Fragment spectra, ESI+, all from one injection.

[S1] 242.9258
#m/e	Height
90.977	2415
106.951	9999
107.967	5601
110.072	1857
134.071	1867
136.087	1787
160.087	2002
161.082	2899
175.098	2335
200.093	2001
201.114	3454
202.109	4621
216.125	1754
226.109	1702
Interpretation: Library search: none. Formula: undetermined. Retention 12.5 min.

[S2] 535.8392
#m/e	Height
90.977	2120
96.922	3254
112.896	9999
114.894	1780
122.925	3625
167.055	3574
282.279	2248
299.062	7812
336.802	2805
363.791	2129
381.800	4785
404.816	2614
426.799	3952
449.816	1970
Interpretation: Reads as inorganic or metal-containing ion. Confidence 0.80. Retention 12.5 min.

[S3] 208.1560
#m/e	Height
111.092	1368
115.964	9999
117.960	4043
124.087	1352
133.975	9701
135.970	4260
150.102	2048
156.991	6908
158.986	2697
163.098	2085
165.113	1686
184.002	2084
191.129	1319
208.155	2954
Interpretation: Ion formula probably C10H18N5+. The call may need more than this one scan. Much of the strong signal is not assigned to this ion. Retention 12.5 min.

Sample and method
Acquired on: Q Exactive Plus
Run details: run type: pooled QC
Dataset: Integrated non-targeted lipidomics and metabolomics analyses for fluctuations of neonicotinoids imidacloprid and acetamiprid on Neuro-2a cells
Tags: imidacloprid, acetamiprid, Neuro-2a cells, lipidomics, metabolomics
MassIVE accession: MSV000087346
